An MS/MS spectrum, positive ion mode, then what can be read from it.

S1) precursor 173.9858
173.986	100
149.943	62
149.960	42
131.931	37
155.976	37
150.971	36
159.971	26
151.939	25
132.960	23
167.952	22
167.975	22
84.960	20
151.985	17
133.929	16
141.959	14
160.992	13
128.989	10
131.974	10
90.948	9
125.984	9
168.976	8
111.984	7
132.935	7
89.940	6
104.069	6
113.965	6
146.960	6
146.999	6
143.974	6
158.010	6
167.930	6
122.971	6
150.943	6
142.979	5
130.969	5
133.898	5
Reads as inorganic or metal-containing ion. Confidence 0.80. It comes off at 14.8 min.

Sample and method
MS platform: maXis
This injection: run type: blank
Study: CalTech murine model autism study
